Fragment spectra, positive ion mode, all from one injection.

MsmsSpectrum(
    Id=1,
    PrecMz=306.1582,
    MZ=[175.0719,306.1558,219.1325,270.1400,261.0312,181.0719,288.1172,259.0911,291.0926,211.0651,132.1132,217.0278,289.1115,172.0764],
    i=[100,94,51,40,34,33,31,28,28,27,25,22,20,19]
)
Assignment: Fragments with one fitting formula: 132.1132 C5H14N3O+. Tentative formulas, best first: C12H25N3O4P+ 0.10. Observed at 58 s.

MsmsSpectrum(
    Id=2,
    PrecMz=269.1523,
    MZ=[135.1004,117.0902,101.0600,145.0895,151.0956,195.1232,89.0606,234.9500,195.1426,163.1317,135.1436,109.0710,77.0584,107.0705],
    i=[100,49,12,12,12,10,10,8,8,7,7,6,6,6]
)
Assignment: Fragments with one fitting formula: 163.1317 C8H19O3+, 135.1004 C6H15O3+, 89.0606 C4H9O2+, 77.0584 C3H9O2+. Tentative formulas, best first: C11H26O5P+ 0.16. Observed at 61 s.

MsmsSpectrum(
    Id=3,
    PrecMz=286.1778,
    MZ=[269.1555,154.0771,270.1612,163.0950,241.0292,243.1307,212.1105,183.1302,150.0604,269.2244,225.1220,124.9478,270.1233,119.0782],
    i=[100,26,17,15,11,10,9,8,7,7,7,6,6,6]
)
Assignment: Best ion formula, uncertain: C18H24NO2+. A better scan would help confirm this. Confidence 0.66. Observed at 62 s.
Structure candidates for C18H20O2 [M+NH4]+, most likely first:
  Equilin, CC12CCC3C(=CCc4cc(O)ccc43)C1CCC2=O (14%)
  other (86%)
Annotated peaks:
  269.1555 = C18H21O2+ loss of NH3

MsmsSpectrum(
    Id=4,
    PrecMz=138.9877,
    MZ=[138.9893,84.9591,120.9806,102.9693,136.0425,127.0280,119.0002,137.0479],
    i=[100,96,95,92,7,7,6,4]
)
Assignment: Likely inorganic or metal-containing ion. A better scan would help confirm this. Confidence 0.74. Observed at 71 s.

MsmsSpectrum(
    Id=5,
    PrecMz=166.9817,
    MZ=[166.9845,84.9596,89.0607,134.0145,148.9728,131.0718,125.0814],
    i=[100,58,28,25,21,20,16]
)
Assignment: Likely inorganic or metal-containing ion. A better scan would help confirm this. Confidence 0.78. Observed at 73 s.

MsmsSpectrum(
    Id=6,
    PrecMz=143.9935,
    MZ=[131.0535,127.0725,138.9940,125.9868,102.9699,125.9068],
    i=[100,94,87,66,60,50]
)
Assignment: Likely inorganic or metal-containing ion. A better scan would help confirm this. Confidence 0.61. Observed at 73 s.

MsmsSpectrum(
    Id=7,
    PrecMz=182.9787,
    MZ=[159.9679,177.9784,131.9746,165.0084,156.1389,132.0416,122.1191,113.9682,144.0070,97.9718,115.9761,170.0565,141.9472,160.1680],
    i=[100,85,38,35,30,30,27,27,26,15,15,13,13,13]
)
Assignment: Likely inorganic or metal-containing ion. A better scan would help confirm this. Confidence 0.77. Observed at 75 s.

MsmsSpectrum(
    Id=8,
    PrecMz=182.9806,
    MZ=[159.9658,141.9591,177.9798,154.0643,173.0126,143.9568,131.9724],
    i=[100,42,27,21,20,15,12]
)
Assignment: Likely inorganic or metal-containing ion. Confidence 0.80. Observed at 80 s.

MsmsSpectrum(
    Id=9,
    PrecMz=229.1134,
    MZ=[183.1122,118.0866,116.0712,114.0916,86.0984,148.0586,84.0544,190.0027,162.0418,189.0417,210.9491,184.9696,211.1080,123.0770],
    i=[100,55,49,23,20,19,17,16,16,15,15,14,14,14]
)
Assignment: Fragments with one fitting formula: 86.0984 C5H12N+. Observed at 89 s.

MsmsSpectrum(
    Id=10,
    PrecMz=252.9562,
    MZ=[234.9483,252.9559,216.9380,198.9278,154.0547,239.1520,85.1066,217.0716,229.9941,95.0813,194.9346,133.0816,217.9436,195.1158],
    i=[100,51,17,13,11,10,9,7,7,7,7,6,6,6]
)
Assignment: Likely inorganic or metal-containing ion. A better scan would help confirm this. Confidence 0.77. Observed at 89 s.

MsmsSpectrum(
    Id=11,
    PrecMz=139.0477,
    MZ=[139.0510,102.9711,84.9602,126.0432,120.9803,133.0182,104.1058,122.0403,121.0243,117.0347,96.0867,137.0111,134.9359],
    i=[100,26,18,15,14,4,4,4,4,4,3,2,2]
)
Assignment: Likely inorganic or metal-containing ion. Confidence 0.80. Observed at 108 s.

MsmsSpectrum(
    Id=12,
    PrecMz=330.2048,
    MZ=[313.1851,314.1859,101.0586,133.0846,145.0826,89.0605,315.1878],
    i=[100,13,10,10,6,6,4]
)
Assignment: Best ion formula, uncertain: C20H28NO3+. A better scan would help confirm this. Some main peaks are unassigned, so the spectrum may be mixed. Observed at 112 s.

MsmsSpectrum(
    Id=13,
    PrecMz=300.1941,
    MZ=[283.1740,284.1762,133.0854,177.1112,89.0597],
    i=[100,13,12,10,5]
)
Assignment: Best ion formula, uncertain: C19H26NO2+. A better scan would help confirm this. Some main peaks are unassigned, so the spectrum may be mixed. Observed at 122 s.

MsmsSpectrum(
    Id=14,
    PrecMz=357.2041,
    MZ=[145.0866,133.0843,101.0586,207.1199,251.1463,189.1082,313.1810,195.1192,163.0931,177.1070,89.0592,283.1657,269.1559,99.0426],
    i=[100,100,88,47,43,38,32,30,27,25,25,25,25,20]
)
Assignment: Fragments with one fitting formula: 89.0592 C4H9O2+. Observed at 129 s.

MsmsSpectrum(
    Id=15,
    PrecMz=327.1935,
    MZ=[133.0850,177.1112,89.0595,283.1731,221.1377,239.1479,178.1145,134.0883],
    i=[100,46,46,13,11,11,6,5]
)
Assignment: Best ion formula, uncertain: C21H27O3+. This spectrum alone may not be enough to confirm it. Confidence 0.69. Observed at 136 s.

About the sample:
Organism or sample type: Homo sapiens
Acquired on: maXis
Preparation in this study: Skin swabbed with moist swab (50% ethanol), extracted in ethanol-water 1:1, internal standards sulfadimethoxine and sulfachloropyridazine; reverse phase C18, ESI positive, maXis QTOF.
Method: C18 reverse phase, ESI positive, maXis
Material: facial skin swab
Clinical group: healthy
Extract: ethanol-water 1:1
Title: Shiseido skin samples
MassIVE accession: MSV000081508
